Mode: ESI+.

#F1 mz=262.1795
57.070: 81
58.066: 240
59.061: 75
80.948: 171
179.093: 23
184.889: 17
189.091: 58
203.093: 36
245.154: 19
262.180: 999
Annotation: Ion formula C16H24NO2+; adduct and structure open. A better scan would help confirm this. (p = 0.98). Retention 167 s.
Annotated peaks: 262.180 C16H24NO2+ precursor; 245.154 C16H21O2+ (NH3 lost); 189.091 C12H13O2+ (C4H11N lost); 58.066 C3H8N+; 57.070 C4H9+

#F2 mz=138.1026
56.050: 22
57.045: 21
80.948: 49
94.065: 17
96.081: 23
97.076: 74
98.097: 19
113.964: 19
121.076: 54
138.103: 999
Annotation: Best ion formula, uncertain: C7H12N3+. (p = 0.80). Retention 168 s.
Annotated peaks: 138.103 C7H12N3+ precursor; 121.076 C7H9N2+ (NH3 lost); 98.097 C6H12N+ (CN2 lost); 97.076 C5H9N2+ (C2H3N lost); 96.081 C6H10N+ (CH2N2 lost); 94.065 C6H8N+ (CH4N2 lost); 57.045 C2H5N2+ (C5H7N lost); 56.050 C3H6N+ (C4H6N2 lost)

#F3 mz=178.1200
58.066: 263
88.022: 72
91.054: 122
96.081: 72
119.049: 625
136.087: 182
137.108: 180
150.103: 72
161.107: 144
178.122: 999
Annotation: Likely formula C11H15NO ([M+H]+, ion C11H16NO+). (p = 0.88). Retention 168 s.
Annotated peaks: 178.122 C11H16NO+ precursor; 119.049 C8H7O+ (C3H9N lost); 96.081 C6H10N+ (C5H6O lost); 91.054 C7H7+ (C4H9NO lost); 58.066 C3H8N+ (C8H8O lost)

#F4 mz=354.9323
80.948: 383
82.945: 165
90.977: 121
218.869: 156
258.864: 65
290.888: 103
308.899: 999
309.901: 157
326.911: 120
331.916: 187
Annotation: Likely inorganic or metal-containing ion. (p = 0.80). Retention 168 s.

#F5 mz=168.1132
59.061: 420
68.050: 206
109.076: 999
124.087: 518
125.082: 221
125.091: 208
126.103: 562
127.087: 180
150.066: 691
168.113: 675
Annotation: Likely formula C8H13N3O ([M+H]+, ion C8H14N3O+). (p = 0.83). Retention 170 s.
Annotated peaks: 168.113 C8H14N3O+ precursor; 127.087 C6H11N2O+ (C2H3N lost); 126.103 C6H12N3+ (C2H2O lost); 124.087 C6H10N3+ (C2H4O lost); 109.076 C6H9N2+ (C2H5NO lost); 68.050 C4H6N+ (C4H8N2O lost); 59.061 C2H7N2+ (C6H7NO lost)

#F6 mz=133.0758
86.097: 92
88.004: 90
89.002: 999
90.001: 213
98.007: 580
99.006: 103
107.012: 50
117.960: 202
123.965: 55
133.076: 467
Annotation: Ion formula C8H9N2+; adduct and structure open. This ion alone may not settle the call. Some main peaks are unassigned, so the spectrum may be mixed. Retention 170 s.

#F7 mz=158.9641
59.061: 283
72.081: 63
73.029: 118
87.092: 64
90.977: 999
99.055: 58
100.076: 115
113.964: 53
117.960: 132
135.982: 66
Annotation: Likely inorganic or metal-containing ion. A better scan would help confirm this. (p = 0.75). Retention 171 s.

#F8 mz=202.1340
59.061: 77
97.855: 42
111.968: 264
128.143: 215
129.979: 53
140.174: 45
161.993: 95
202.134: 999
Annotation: No formula scored well. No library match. Retention 171 s.

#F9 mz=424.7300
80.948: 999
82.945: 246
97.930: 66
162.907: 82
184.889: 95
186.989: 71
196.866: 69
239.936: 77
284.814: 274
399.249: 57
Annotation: Likely inorganic or metal-containing ion. (p = 0.80). Retention 172 s.

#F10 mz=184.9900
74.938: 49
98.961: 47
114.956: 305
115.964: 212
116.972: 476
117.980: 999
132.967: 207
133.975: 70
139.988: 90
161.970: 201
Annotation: Likely inorganic or metal-containing ion. (p = 0.80). Retention 175 s.

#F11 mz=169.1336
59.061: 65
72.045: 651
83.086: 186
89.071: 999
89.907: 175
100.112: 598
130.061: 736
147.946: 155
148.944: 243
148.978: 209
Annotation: Likely formula C9H16N2O ([M+H]+, ion C9H17N2O+). (p = 0.75). Retention 176 s.
Annotated peaks: 100.112 C6H14N+ (C3H3NO lost); 89.071 C3H9N2O+ (C6H8 lost); 83.086 C6H11+ (C3H6N2O lost); 72.045 C3H6NO+ (C6H11N lost); 59.061 C2H7N2+ (C7H10O lost)

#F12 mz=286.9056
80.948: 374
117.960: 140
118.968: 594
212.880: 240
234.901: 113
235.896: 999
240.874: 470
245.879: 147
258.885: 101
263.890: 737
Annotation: Likely inorganic or metal-containing ion. (p = 0.80). Retention 176 s.

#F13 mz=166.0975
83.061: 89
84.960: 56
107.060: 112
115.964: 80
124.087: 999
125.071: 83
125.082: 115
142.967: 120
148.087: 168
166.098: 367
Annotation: Likely formula C8H11N3O ([M+H]+, ion C8H12N3O+). (p = 0.87). Retention 177 s.
Annotated peaks: 166.098 C8H12N3O+ precursor; 148.087 C8H10N3+ (H2O lost); 125.071 C6H9N2O+ (C2H3N lost); 124.087 C6H10N3+ (C2H2O lost); 107.060 C6H7N2+ (C2H5NO lost); 83.061 C4H7N2+ (C4H5NO lost)
Ranked candidates for C8H11N3O [M+H]+: N-(2,5-dimethylpyrimidin-4-yl)acetamide, CC(=O)Nc1nc(C)ncc1C (in silico) 0.09; CC(=O)Nc1cnc(C)nc1C (in silico) 0.04; CC(=O)Nc1nc(C)cnc1C (in silico) 0.04; not listed 0.83

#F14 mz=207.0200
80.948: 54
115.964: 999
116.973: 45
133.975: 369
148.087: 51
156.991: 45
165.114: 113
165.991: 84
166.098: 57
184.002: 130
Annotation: Likely inorganic or metal-containing ion. A better scan would help confirm this. (p = 0.78). Retention 177 s.

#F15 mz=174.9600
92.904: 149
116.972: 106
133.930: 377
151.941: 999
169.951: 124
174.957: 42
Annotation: Likely inorganic or metal-containing ion. (p = 0.80). Retention 177 s.

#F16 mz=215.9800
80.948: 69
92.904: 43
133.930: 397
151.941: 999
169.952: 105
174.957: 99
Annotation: Likely inorganic or metal-containing ion. (p = 0.80). Retention 178 s.

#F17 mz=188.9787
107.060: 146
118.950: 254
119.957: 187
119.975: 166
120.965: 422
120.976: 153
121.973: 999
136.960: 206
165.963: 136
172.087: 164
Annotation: Likely inorganic or metal-containing ion. (p = 0.80). Retention 179 s.

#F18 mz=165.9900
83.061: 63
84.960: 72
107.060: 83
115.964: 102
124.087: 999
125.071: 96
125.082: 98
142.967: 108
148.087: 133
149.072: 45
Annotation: No formula scored well. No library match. Retention 179 s.

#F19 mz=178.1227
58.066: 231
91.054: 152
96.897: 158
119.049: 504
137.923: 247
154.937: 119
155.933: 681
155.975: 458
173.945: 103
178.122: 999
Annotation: Best ion formula, uncertain: C11H16NO+. Retention 180 s.

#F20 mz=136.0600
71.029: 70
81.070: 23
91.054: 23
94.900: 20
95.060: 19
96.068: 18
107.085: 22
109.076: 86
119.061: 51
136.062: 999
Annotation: No formula scored well. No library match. Retention 183 s.

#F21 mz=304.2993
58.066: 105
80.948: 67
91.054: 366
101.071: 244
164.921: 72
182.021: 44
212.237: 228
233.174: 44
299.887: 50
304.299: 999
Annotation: [M]+ of C21H38N: Benzododecinium, CCCCCCCCCCCC[N+](C)(C)Cc1ccccc1, or an isomer much like it. Likely class: Benzene and substituted derivatives. A better scan would help confirm this. (p = 0.92). Retention 184 s.
Annotated peaks: 304.299 C21H38N+ precursor; 212.237 C14H30N+ (C7H8 lost); 91.054 C7H7+; 58.066 C3H8N+
Ranked candidates for C21H38N [M]+: Benzododecinium, CCCCCCCCCCCC[N+](C)(C)Cc1ccccc1 0.92; not listed 0.08

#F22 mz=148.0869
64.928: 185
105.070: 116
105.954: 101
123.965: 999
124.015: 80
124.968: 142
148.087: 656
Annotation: Best ion formula, uncertain: C8H10N3+. The call may need more than this one scan. Some main peaks are unassigned, so the spectrum may be mixed. Retention 186 s.

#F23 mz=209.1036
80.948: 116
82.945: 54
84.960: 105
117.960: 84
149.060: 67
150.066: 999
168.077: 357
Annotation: Best ion formula, uncertain: C9H13N4O2+. This ion alone may not settle the call. (p = 0.64). Retention 186 s.
Annotated peaks: 168.077 C7H10N3O2+ (C2H3N lost); 150.066 C7H8N3O+ (C2H5NO lost)

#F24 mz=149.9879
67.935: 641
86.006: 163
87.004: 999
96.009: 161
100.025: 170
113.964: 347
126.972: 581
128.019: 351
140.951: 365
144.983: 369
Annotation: Likely inorganic or metal-containing ion. (p = 0.80). Retention 191 s.

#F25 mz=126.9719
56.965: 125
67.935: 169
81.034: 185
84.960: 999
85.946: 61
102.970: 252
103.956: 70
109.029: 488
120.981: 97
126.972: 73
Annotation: No formula scored well. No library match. Retention 192 s.

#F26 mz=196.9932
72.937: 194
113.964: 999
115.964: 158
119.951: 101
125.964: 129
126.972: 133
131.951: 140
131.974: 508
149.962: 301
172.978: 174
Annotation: Likely inorganic or metal-containing ion. (p = 0.80). Retention 192 s.

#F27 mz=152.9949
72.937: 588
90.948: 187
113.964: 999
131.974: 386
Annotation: Likely inorganic or metal-containing ion. (p = 0.80). Retention 193 s.

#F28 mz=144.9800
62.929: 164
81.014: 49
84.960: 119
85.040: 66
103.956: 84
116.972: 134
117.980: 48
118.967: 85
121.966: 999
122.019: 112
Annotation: Likely inorganic or metal-containing ion. (p = 0.80). Retention 194 s.

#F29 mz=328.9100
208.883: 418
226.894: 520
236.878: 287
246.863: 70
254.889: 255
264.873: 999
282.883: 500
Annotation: Likely inorganic or metal-containing ion. (p = 0.80). Retention 194 s.

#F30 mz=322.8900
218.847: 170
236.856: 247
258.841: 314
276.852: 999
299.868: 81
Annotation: Likely inorganic or metal-containing ion. (p = 0.80). Retention 194 s.

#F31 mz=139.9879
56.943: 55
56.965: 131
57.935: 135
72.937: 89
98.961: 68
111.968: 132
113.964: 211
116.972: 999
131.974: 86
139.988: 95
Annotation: Likely inorganic or metal-containing ion. (p = 0.80). Retention 195 s.

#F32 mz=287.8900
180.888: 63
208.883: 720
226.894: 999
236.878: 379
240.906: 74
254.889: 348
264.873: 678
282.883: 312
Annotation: Likely inorganic or metal-containing ion. (p = 0.80). Retention 195 s.

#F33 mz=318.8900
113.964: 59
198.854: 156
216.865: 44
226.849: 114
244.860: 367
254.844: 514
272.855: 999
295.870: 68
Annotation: Likely inorganic or metal-containing ion. (p = 0.80). Retention 195 s.

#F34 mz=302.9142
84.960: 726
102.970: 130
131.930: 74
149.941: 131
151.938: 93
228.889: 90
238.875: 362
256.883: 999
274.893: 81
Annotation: Likely inorganic or metal-containing ion. (p = 0.80). Retention 195 s.

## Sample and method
Instrument: Q Exactive
Method: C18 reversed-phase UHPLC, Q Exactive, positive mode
Run type: blank
Project: EMP 500 Metabolomics
MassIVE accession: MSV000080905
